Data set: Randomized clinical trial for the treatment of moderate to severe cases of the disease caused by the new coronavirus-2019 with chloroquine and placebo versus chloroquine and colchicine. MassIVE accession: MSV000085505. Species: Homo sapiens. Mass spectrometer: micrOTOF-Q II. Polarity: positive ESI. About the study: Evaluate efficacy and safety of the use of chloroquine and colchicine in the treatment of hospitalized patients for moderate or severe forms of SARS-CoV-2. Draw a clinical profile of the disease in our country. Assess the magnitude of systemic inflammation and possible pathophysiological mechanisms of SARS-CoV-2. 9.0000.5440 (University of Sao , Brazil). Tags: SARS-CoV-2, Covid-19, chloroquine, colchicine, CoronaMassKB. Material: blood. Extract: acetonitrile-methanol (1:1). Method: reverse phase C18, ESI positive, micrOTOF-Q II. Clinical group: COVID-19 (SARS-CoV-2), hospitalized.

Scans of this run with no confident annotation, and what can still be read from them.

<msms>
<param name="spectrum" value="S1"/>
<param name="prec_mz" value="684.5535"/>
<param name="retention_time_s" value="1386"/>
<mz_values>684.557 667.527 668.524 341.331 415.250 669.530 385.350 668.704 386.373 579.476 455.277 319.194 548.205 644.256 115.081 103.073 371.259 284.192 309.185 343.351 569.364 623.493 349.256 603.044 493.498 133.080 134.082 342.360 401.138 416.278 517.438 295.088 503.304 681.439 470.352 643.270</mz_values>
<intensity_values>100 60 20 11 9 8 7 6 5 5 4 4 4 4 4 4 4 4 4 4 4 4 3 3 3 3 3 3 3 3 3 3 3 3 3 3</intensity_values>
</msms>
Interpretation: Neutral losses: NH3 to 667.527. Candidate ion formulas, none certain: C43H74NO5+ (score 0.66, explains 69%); C38H74N3O7+ (score 0.10, explains 70%). If right, neutral C43H70O5, [M+NH4]+. If C43H74NO5+: assigned ions: 668.524 C42H70NO5+, 667.527 C43H71O5+, 579.476 C39H63O3+, 493.498 C33H65O2+, 416.278 C25H38NO4+, 415.250 C25H35O5+, 309.185 C21H25O2+. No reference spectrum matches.

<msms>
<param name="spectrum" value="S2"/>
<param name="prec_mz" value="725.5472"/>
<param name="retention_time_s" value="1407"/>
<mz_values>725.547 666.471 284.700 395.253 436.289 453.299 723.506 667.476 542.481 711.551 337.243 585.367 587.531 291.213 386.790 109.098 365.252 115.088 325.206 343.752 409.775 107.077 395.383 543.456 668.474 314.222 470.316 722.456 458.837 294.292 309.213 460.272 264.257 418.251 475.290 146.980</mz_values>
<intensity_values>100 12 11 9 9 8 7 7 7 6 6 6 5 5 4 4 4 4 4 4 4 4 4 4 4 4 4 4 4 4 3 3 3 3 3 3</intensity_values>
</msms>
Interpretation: Neutral losses: C3H9N to 666.471. Small ions: 115.088 C5H11N2O+. No confident formula. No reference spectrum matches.

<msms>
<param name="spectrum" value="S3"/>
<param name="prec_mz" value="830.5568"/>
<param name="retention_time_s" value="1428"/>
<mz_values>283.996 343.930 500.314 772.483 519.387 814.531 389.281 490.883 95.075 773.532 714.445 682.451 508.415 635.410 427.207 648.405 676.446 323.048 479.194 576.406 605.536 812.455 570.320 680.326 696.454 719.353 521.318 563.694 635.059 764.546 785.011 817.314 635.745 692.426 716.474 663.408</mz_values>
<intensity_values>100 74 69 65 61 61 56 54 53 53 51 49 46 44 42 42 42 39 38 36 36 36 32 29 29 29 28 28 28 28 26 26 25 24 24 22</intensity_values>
<label>"" "" "" "C42H72NNaO8P+ loss of C4H10" "" "C45H78NNaO8P+ loss of CH4" "" "" "" "" "C39H66NNaO7P+" "C39H66NNaO5P+" "" "C36H60O7P+" "" "C36H59NO7P+" "" "" "" "" "" "" "" "" "" "" "" "" "" "" "" "" "" "" "" ""</label>
</msms>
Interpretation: Tentatively the lipid PC 38:5 (C46H82NO8P, [M+Na]+). Another ion of the same compound would help confirm this.

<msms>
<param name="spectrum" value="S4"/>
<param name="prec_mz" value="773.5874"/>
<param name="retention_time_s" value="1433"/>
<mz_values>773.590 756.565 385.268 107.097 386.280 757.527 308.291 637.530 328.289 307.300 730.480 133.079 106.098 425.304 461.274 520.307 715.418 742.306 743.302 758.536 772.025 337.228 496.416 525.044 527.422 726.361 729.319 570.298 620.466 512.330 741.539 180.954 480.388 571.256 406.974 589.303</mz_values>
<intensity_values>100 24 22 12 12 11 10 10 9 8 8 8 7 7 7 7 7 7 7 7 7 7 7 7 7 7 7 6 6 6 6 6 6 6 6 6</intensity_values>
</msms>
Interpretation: Neutral losses: NH3 to 756.565. Small ions: 106.098 C3H12N3O+. No confident formula. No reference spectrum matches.

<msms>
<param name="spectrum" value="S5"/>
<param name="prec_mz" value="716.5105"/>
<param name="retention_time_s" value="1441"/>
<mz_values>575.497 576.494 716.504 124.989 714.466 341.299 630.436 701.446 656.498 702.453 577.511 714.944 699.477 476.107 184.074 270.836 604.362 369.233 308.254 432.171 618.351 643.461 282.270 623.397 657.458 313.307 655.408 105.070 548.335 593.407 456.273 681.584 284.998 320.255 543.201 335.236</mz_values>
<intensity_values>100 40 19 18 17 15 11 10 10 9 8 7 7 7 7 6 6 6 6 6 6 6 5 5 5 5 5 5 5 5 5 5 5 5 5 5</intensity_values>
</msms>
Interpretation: Neutral losses: C2H8NO4P to 575.497. Small ions: 105.070 C8H9+. No confident formula. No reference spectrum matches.

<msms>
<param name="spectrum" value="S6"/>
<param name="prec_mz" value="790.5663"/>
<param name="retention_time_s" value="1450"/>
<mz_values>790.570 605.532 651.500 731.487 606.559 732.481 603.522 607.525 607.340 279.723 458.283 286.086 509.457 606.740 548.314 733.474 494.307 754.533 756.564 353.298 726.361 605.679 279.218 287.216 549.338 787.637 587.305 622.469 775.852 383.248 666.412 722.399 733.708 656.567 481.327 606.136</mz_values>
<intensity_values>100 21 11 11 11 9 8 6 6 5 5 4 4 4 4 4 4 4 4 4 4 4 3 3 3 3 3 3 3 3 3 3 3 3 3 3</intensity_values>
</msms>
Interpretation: Best ion formula, uncertain: C44H82NNaO7P+. Another ion of the same compound would help confirm this.

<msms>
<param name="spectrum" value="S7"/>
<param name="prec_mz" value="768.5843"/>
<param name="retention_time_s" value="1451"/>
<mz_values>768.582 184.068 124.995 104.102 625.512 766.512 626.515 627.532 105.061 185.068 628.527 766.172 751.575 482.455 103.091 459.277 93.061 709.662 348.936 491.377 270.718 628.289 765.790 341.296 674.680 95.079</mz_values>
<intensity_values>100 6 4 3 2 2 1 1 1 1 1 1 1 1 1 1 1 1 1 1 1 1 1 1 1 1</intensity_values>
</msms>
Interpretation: Best ion formula, uncertain: C44H83NO7P+.

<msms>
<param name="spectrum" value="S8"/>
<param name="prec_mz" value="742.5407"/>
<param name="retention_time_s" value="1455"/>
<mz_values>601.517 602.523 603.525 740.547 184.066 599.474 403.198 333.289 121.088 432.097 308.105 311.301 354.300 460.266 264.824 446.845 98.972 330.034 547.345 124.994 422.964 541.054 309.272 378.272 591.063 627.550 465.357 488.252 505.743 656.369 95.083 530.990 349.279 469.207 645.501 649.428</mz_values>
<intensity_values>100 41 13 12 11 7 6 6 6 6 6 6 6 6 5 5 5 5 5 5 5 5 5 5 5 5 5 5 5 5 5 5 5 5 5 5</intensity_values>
<label>"C39H69O4+" "" "" "" "" "" "" "" "" "" "" "" "C21H40NO3+" "" "" "" "" "" "" "" "" "" "" "C19H41NO4P+" "" "" "C28H49O5+" "" "" "" "" "" "" "" "" ""</label>
</msms>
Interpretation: Probably PE 36:3, C41H76NO8P, as [M+H]+.

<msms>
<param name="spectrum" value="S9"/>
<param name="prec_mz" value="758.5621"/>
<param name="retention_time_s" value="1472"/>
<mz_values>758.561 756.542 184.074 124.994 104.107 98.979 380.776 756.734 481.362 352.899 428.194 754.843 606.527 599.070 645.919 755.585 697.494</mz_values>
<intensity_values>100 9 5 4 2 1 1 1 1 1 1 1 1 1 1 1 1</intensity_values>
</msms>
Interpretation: Best ion formula, uncertain: C42H81NO8P+. A better scan would help confirm this.

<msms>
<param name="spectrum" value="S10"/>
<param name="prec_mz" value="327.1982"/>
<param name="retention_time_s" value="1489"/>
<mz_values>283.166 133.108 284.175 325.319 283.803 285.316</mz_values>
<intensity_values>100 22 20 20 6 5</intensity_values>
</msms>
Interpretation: Best ion formula, uncertain: C14H31O8+. A better scan would help confirm this. Some main peaks are unassigned, so the spectrum may be mixed.

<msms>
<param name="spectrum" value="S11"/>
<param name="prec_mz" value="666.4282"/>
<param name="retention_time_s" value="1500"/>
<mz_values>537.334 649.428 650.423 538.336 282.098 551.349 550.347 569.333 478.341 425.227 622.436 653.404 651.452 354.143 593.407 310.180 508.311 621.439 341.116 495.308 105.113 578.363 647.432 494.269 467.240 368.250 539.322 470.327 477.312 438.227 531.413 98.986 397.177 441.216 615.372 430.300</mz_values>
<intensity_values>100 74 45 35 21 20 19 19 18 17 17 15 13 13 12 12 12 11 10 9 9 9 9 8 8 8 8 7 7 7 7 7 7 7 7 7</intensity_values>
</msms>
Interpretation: Neutral losses: CO2 to 622.436. Small ions: 105.113 C3H13N4+. No confident formula. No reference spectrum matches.

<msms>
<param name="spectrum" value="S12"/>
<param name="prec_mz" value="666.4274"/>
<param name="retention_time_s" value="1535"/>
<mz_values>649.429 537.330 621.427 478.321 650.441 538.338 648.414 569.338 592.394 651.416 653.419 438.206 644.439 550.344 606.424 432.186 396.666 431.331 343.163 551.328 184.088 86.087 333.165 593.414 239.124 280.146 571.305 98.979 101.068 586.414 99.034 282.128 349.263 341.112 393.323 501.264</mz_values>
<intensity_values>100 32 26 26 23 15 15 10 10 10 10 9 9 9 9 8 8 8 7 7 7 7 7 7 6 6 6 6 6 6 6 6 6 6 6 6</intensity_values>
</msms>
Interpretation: Neutral losses: H2O to 648.414. Candidate ion formulas, none certain: C35H60N3O9+ (score 0.13, explains 85%). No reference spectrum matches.

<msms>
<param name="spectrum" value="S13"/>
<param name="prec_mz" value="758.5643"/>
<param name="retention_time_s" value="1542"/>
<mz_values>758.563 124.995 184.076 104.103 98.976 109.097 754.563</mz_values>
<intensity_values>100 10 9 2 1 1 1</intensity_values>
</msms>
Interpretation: Ion formula C42H81NO8P+; adduct and structure open.

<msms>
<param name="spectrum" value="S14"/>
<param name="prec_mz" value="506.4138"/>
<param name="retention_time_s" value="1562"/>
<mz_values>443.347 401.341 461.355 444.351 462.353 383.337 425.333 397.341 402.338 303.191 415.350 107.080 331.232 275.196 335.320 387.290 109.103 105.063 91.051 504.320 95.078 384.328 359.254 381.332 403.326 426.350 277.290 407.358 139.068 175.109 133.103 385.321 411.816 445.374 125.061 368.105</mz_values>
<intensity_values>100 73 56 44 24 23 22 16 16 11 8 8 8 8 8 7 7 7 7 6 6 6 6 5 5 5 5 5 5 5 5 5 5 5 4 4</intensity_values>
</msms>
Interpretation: Neutral losses: C2H7N to 461.355. Small ions: 107.080 C3H11N2O2+. No confident formula. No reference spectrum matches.
